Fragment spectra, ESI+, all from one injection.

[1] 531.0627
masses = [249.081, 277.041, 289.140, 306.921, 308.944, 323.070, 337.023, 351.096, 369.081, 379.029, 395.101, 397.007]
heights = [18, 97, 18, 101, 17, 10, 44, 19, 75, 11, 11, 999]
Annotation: No formula scored well. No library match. Observed at 1002 s. CE 35.

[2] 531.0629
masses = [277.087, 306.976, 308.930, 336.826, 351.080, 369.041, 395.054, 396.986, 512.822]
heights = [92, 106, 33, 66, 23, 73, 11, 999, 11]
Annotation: Likely inorganic or metal-containing ion. Observed at 1007 s. CE 35.

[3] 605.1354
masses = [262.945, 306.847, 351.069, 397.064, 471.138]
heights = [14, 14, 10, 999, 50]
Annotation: Ranked ion formulas (unconfirmed): C18H30N4O17P+, score 0.09. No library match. Observed at 1011 s. CE 35.

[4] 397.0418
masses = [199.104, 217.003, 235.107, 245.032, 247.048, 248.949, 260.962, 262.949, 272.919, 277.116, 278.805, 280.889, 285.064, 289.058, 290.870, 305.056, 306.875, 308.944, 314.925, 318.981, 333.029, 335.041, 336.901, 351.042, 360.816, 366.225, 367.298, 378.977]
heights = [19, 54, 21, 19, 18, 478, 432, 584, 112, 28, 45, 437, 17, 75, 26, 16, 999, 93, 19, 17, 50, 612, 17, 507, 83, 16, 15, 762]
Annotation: Likely inorganic or metal-containing ion. Observed at 1014 s. CE 35.

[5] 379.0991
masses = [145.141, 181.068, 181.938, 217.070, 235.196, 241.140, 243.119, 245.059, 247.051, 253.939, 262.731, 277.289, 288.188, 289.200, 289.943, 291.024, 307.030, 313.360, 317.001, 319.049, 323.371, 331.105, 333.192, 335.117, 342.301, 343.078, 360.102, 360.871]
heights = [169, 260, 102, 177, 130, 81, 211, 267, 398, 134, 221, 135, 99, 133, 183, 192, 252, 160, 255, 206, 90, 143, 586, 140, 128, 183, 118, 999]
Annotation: Mass differences fit 2 H2O to 343.078. No formula scored well. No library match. Observed at 1032 s. CE 35.

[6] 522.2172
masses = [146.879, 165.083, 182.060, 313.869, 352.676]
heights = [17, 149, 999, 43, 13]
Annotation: Ranked ion formulas (unconfirmed): C26H38NO6P2+, score 0.13. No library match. Observed at 1073 s. CE 35.

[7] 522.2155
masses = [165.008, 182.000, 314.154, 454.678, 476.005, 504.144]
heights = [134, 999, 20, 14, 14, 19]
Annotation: Ranked ion formulas (unconfirmed): C26H36NO8S+, score 0.08. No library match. Observed at 1145 s. CE 35.

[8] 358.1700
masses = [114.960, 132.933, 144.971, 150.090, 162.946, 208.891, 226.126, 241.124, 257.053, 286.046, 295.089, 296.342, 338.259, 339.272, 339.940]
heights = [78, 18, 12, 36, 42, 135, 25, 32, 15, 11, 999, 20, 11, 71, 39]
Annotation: No formula scored well. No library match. Observed at 1160 s. CE 35.

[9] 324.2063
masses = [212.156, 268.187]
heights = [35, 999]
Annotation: Ion formula probably C20H26N3O+. A better scan would help confirm this. Some main peaks are unassigned, so the spectrum may be mixed. Observed at 1202 s. CE 35.

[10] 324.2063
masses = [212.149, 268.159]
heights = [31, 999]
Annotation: Ion formula probably C20H26N3O+. A better scan would help confirm this. Observed at 1208 s. CE 35.

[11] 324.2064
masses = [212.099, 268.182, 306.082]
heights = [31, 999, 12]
ion = ["", "C17H22N3+ (loss of C3H4O)", ""]
Annotation: Ion formula probably C20H26N3O+. Observed at 1210 s. CE 35.

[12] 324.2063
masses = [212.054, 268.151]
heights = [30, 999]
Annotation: Ion formula probably C20H26N3O+. A better scan would help confirm this. Some main peaks are unassigned, so the spectrum may be mixed. Observed at 1213 s. CE 35.

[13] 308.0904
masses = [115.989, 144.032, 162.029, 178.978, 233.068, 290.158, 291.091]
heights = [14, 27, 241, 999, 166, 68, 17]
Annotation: No formula scored well. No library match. Observed at 1217 s. CE 35.

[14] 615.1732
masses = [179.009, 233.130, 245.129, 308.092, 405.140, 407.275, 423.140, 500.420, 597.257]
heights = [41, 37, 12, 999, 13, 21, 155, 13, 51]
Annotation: Possibly a dimer of the ion at 308.092. Ranked ion formulas (unconfirmed): C29H32N2O11P+, score 0.61. Top candidate: [M+H]+ of C29H31N2O11P. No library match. Observed at 1219 s. CE 35.

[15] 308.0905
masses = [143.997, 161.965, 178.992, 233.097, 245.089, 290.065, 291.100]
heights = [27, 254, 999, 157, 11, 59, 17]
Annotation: Ranked ion formulas (unconfirmed): C10H18N3O6S+, score 0.13. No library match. Observed at 1229 s. CE 35.

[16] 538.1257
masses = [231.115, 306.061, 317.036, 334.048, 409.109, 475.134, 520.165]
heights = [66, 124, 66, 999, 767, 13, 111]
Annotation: Ranked ion formulas (unconfirmed): C27H25NO9P+, score 0.36. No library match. Observed at 1419 s. CE 35.

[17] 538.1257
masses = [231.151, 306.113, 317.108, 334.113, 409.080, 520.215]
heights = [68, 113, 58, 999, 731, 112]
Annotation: Ranked ion formulas (unconfirmed): C27H25NO9P+, score 0.30. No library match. Observed at 1425 s. CE 35.

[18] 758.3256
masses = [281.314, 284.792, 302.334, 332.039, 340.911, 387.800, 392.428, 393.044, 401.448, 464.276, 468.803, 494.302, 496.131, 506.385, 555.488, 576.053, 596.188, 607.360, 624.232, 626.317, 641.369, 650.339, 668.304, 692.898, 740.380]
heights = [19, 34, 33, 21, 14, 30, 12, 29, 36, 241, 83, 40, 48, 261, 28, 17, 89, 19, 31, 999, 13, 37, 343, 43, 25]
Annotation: Ranked ion formulas (unconfirmed): C32H58NO15P2+, score 0.33. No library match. Observed at 1435 s. CE 35.

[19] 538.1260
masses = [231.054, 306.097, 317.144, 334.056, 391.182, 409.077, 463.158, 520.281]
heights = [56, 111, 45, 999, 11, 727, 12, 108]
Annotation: No formula scored well. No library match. Observed at 1439 s. CE 35.

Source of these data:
Listed for the study as a whole: Petroselinum crispum, blank sample
Mass spectrometer: LTQ-FT (Thermo Fisher Scientific)
Sample: treatment: cultivation shelf grown; organism: Petroselinum crispum; cultivar: Paramount
Project: LC-MS analysis of parsley
Repository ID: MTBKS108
